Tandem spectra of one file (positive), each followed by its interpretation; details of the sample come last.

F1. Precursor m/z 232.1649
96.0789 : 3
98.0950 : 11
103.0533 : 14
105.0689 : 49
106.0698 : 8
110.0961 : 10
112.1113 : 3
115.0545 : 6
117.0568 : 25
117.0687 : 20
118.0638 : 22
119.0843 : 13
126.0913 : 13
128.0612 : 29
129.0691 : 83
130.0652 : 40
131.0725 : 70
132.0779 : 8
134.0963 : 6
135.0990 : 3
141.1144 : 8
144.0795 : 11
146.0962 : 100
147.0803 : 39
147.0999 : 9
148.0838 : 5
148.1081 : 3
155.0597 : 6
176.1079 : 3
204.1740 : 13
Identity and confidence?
Ion C15H22NO+, likely [M+H]+ of C15H21NO; structure open. Confidence 0.83. Retention 9.2 min.
Annotated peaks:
  204.1740 = C14H22N+ (CO lost)
  147.0803 = C10H11O+ (C5H11N lost)
  146.0962 = C10H12N+ (C5H10O lost)
  134.0963 = C9H12N+ (C6H10O lost)
  130.0652 = C9H8N+
  126.0913 = C7H12NO+
  119.0843 = C9H11+
  118.0638 = C8H8N+
  117.0687 = C9H9+
  115.0545 = C9H7+
  110.0961 = C7H12N+
  105.0689 = C8H9+
  103.0533 = C8H7+
  98.0950 = C6H12N+

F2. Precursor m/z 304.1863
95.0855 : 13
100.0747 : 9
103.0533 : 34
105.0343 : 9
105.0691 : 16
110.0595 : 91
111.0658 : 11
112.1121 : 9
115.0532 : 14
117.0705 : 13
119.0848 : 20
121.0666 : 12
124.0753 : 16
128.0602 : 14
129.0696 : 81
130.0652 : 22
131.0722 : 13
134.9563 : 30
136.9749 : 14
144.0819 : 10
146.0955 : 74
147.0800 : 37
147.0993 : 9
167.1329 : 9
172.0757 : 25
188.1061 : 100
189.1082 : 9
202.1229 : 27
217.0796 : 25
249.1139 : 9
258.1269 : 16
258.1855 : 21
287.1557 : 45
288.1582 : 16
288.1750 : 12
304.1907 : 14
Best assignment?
By mass alone: 112.1121 C7H14N+, 95.0855 C7H11+. Tentative formulas, best first: C18H26NO3+, score 0.17. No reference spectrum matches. Retention 9.2 min.

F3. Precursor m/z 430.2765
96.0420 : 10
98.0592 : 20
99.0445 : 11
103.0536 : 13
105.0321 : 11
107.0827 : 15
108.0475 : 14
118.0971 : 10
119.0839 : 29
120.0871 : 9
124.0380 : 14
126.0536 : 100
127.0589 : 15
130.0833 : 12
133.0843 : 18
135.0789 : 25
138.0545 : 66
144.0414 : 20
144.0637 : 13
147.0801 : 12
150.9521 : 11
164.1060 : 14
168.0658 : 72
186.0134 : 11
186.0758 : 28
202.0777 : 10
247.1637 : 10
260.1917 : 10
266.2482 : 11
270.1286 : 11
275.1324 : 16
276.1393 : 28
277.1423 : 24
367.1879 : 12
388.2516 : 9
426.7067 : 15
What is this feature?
Ion formula probably C22H40NO7+. Confidence 0.55. Retention 9.2 min.
Annotated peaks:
  276.1393 = C12H22NO6+
  266.2482 = C17H32NO+
  186.0758 = C8H12NO4+
  168.0658 = C8H10NO3+
  164.1060 = C10H14NO+
  147.0801 = C10H11O+
  144.0637 = C6H10NO3+
  138.0545 = C7H8NO2+
  135.0789 = C9H11O+
  133.0843 = C6H13O3+
  126.0536 = C6H8NO2+
  124.0380 = C6H6NO2+
  119.0839 = C9H11+
  105.0321 = C7H5O+
  103.0536 = C8H7+
  99.0445 = C5H7O2+
  98.0592 = C5H8NO+
  96.0420 = C5H6NO+

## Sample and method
Sample origin: Photorhabdus or Xenorhabdus
MS platform: impact
Preparation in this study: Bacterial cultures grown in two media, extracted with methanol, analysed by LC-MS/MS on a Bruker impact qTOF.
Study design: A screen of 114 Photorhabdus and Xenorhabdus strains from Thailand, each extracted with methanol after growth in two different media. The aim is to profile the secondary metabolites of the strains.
Method: Bruker impact qTOF LC-MS/MS
Material: bacterial culture extract
Extract: methanol
Title: PhotoXeno Thai screen
Keywords: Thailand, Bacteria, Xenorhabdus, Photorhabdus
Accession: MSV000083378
